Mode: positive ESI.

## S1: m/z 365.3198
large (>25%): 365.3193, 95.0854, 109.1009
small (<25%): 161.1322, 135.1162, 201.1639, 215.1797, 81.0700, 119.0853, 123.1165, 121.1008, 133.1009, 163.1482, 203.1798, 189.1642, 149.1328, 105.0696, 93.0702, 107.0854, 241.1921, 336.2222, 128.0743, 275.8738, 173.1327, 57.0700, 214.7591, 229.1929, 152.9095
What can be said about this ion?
Ion formula probably C27H41+. Elutes at 7.1 min.
Fragment ions: 57.0700 = C4H9+ | 81.0700 = C6H9+ | 93.0702 = C7H9+ | 95.0854 = C7H11+ | 105.0696 = C8H9+ | 107.0854 = C8H11+ | 109.1009 = C8H13+ | 119.0853 = C9H11+ | 121.1008 = C9H13+ | 123.1165 = C9H15+ | 133.1009 = C10H13+ | 135.1162 = C10H15+ | 149.1328 = C11H17+ | 161.1322 = C12H17+ | 163.1482 = C12H19+ | 173.1327 = C13H17+ | 189.1642 = C14H21+ | 201.1639 = C15H21+ | 203.1798 = C15H23+ | 215.1797 = C16H23+ | 365.3193 = precursor

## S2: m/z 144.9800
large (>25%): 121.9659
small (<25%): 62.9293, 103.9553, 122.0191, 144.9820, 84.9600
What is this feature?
Likely inorganic or metal-containing ion. Elutes at 7.4 min.

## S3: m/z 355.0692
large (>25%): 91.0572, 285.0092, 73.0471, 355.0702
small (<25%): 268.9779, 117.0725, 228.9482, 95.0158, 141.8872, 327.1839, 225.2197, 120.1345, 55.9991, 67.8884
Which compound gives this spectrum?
Likely siloxane background ion. Elutes at 7.6 min.

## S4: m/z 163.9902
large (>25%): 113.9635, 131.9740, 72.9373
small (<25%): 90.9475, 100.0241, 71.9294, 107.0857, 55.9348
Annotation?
Likely inorganic or metal-containing ion. Elutes at 7.3 min.

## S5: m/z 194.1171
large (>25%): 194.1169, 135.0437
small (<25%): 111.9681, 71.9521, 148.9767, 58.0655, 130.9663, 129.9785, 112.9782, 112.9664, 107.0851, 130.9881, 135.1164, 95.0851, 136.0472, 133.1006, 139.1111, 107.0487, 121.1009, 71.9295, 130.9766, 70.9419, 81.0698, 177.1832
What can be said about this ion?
Tentatively (4-carboxyphenyl)methyl-trimethylazanium, C[N+](C)(C)Cc1ccc(C(=O)O)cc1 (C11H16NO2, [M]+). Elutes at 7.2 min.
Fragment ions: 58.0655 = C3H8N+ | 107.0851 = C8H11+ | 135.0437 = C8H7O2+ | 194.1169 = precursor
Chance of each structure for C11H16NO2 [M]+: (4-carboxyphenyl)methyl-trimethylazanium, C[N+](C)(C)Cc1ccc(C(=O)O)cc1 52% | other 48%

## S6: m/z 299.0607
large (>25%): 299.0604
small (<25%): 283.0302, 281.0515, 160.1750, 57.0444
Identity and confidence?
Ion formula probably C12H16N2O3PS+. A better scan would help confirm this. Elutes at 7.6 min.
Fragment ions: 57.0444 = C2H5N2+ | 283.0302 = C11H12N2O3PS+ | 299.0604 = precursor

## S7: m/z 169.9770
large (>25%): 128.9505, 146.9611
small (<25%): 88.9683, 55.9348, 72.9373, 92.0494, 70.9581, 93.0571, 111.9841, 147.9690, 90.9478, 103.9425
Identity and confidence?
Likely inorganic or metal-containing ion. Elutes at 7.6 min.

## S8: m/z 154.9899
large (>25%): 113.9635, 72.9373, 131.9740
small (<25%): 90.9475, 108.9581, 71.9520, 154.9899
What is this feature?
Likely inorganic or metal-containing ion. Elutes at 7.2 min.

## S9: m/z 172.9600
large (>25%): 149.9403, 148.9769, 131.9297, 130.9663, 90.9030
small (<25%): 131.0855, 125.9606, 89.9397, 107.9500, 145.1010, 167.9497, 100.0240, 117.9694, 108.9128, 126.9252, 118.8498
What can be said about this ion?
Likely inorganic or metal-containing ion. Elutes at 7.2 min.

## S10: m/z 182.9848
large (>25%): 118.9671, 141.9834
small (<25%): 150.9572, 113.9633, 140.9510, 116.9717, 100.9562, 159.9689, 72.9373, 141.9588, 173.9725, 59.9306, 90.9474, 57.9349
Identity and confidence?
Likely inorganic or metal-containing ion. Elutes at 7.5 min.

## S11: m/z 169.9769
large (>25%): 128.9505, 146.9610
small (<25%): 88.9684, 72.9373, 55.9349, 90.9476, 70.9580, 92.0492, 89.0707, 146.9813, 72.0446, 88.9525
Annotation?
Likely inorganic or metal-containing ion. Elutes at 7.1 min.

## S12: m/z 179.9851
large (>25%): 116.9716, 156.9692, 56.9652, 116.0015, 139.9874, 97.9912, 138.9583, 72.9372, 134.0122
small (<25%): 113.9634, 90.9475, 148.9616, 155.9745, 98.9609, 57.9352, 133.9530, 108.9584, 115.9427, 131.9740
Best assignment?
Likely inorganic or metal-containing ion. Elutes at 7.4 min.

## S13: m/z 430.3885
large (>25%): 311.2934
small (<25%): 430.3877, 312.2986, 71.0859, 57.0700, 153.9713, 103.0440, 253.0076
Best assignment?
Ion formula probably C25H52NO4+. Elutes at 7.5 min.
Fragment ions: 71.0859 = C5H11+ | 311.2934 = C20H39O2+ | 430.3877 = precursor
Chance of each structure for C25H52NO4 [M]+: bis(2-hydroxyethyl)-methyl-(2-octadecanoyloxyethyl)azanium, CCCCCCCCCCCCCCCCCC(=O)OCC[N+](C)(CCO)CCO 45% | other 55%

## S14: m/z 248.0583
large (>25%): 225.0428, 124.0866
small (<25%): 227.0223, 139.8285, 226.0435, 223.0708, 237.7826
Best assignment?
Likely siloxane background ion. Elutes at 7.6 min.

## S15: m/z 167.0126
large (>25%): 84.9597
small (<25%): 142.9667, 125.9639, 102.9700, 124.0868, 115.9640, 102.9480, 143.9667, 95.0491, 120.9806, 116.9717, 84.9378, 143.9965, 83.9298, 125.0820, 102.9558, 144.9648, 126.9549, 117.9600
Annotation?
Likely inorganic or metal-containing ion. Elutes at 7.6 min.

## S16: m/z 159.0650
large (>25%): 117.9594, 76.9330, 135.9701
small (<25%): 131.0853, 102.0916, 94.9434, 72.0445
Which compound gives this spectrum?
Likely inorganic or metal-containing ion. Elutes at 7.4 min.

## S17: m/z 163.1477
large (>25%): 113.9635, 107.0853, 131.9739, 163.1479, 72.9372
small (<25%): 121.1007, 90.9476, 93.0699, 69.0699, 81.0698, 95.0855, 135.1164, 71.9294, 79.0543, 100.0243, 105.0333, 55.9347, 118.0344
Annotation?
Composition C12H19+; not identified further. A better scan would help confirm this. Much of the strong signal is not assigned to this ion. Elutes at 7.1 min.

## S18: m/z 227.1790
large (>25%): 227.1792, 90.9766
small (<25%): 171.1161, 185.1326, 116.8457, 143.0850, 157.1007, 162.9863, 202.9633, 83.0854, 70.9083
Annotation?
Ion formula probably C17H23+. Elutes at 7.3 min.

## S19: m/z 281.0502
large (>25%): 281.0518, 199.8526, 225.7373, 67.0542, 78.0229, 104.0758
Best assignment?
Ion formula probably C12H14N2O2PS+. This ion alone may not settle the call. Elutes at 7.6 min.

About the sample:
Source: Mus musculus
MS platform: Q Exactive
Material: stool
Latitude and longitude as deposited: 42.06 N, 87.67 W
Sleep: sleep deprivation
Time: post stress
Strain: C57BL/6N
Method: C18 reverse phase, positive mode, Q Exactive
Treatment: BBS (control)
Extract: methanol-water (1:1)
Title: ONR Primary - Stool
Tags: sleep, GNPS, ONR, Stool, Metabolomics
Accession: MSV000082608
